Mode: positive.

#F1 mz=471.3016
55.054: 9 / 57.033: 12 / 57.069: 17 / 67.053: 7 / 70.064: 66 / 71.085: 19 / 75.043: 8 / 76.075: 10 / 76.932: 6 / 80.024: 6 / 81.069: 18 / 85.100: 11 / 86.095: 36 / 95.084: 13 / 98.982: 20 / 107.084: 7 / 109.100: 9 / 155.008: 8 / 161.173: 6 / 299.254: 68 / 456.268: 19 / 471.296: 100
By mass alone: 80.024 C3H2N3+, 57.069 C4H9+, 57.033 C3H5O+, 55.054 C4H7+. Formula: undetermined. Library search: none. Eluted at 8.3 min.

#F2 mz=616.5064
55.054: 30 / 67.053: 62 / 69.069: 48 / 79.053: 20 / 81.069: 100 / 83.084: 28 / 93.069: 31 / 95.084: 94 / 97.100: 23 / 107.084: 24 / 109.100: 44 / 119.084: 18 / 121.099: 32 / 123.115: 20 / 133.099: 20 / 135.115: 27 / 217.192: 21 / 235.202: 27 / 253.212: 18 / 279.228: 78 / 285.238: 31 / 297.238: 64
By mass alone: 55.054 C4H7+. Formula: undetermined. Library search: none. Eluted at 8.4 min.

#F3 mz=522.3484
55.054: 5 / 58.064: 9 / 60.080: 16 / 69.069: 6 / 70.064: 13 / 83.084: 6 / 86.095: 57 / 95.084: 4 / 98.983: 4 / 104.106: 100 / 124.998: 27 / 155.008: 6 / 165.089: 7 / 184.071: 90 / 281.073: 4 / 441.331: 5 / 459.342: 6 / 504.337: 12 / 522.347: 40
Precursor loses H2O to 504.337. By mass alone: 60.080 C3H10N+, 58.064 C3H8N+, 55.054 C4H7+. Formula: undetermined. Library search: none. Eluted at 8.4 min.

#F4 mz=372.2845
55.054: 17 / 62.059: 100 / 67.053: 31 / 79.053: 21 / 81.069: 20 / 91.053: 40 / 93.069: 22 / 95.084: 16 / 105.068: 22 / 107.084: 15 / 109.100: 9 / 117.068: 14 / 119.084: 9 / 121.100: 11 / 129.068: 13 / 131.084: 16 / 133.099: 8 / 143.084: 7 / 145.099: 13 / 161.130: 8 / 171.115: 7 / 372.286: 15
By mass alone: 62.059 C2H8NO+, 55.054 C4H7+. Formula: undetermined. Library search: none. Eluted at 8.4 min.

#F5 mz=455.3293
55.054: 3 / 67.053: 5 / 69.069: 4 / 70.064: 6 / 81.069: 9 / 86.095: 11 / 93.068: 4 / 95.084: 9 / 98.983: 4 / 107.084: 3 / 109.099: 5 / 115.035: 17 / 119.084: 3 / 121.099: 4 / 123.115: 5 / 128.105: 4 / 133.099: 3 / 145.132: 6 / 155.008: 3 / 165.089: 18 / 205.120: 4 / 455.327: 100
By mass alone: 55.054 C4H7+. Formula: undetermined. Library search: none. Eluted at 8.4 min.

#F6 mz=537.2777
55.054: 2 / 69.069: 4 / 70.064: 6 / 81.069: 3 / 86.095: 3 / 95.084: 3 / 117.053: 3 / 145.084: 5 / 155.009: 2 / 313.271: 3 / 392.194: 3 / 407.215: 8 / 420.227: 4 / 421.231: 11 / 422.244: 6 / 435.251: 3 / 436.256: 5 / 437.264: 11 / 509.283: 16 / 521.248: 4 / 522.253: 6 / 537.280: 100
Precursor loses CO to 509.283. By mass alone: 55.054 C4H7+. Formula: undetermined. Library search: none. Eluted at 8.4 min.

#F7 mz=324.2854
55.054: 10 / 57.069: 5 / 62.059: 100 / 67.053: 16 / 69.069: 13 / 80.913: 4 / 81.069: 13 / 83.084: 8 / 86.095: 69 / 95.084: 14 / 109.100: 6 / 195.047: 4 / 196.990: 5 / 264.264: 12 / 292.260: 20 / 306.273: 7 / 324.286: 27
Precursor loses CH4O to 292.260, C2H4O2 to 264.264. By mass alone: 62.059 C2H8NO+, 57.069 C4H9+, 55.054 C4H7+. Formula: undetermined. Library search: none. Eluted at 8.4 min.

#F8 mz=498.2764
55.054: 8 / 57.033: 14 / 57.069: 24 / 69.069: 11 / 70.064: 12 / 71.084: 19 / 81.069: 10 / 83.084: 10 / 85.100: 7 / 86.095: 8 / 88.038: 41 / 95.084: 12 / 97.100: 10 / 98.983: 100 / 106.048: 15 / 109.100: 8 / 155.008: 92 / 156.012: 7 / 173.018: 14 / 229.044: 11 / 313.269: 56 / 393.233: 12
By mass alone: 57.069 C4H9+, 57.033 C3H5O+, 55.054 C4H7+. Formula: undetermined. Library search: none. Eluted at 8.4 min.

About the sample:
Sample origin: Mus musculus
MS platform: Q Exactive
This injection: strain: C57BL/6J; method: Q Exactive; material: feces
Study: Hyperglycemic Gut Antibiotic Resilience
Keywords: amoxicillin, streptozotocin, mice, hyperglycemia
